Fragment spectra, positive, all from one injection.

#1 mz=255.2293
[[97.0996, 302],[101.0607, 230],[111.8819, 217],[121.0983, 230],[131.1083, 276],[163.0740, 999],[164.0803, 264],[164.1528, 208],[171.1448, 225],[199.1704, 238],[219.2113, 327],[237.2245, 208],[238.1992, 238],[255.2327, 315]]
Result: Tentative composition C16H31O2+. This spectrum alone may not be enough to confirm it. Some main peaks are unassigned, so the spectrum may be mixed. Observed at 1.2 min.

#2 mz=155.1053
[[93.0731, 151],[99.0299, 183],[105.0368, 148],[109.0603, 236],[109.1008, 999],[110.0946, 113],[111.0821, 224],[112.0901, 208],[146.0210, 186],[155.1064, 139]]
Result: Tentative composition C9H15O2+. Observed at 1.3 min.
Assigned peaks: 109.1008 = C8H13+ loss of CH2O2; 111.0821 = C7H11O+ loss of C2H4O; 155.1064 = C9H15O2+ (precursor)

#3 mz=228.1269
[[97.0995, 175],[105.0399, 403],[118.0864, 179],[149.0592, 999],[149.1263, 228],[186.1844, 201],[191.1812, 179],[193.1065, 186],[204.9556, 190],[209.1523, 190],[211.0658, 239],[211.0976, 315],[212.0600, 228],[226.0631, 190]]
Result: Low-mass fragments fit 97.0995 C7H13+. Observed at 2.4 min.

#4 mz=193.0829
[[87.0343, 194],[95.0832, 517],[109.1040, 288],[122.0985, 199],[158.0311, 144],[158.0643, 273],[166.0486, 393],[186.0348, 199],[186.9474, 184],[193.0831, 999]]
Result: Tentative composition C9H14NaO3+. This ion alone may not settle the call. Observed at 3.9 min.

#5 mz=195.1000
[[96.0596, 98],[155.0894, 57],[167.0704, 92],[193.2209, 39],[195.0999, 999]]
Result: The ion is C9H16NaO3+. This ion alone may not settle the call. Observed at 6.3 min.

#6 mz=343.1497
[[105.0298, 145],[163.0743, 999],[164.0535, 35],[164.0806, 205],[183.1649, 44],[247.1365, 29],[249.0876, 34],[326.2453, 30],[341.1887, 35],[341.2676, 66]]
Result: [M+H]+ of C20H22O5; probably Di(propylene glycol) dibenzoate, CC(COCC(C)OC(=O)c1ccccc1)OC(=O)c1ccccc1 or a near isomer. Class: Benzene and substituted derivatives. A better scan would help confirm this. Observed at 6.6 min.
Assigned peaks: 163.0743 = C10H11O2+ loss of C10H12O3
Possible structures for C20H22O5 [M+H]+ (probability): Di(propylene glycol) dibenzoate, CC(COCC(C)OC(=O)c1ccccc1)OC(=O)c1ccccc1, p=35%; 2-(2-benzoyloxypropoxy)propyl benzoate, CC(COC(=O)c1ccccc1)OCC(C)OC(=O)c1ccccc1, p=8%; 3-(3-benzoyloxypropoxy)propyl benzoate, O=C(OCCCOCCCOC(=O)c1ccccc1)c1ccccc1, p=7%; 2-(1-benzoyloxypropan-2-yloxy)propyl benzoate, CC(COC(=O)c1ccccc1)OC(C)COC(=O)c1ccccc1, p=6%; something else, p=44%

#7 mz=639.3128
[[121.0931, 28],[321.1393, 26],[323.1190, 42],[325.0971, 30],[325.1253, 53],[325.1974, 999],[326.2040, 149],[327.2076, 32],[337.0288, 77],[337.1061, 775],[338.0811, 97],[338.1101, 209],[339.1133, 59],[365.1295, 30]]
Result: Tentative formulas, best first: C29H52O13P+ (97% of fragment height). Observed at 6.7 min.

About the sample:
Acquired on: maXis
Sample metadata: method: reverse phase C18, positive ESI, maXis II; run type: blank
Study: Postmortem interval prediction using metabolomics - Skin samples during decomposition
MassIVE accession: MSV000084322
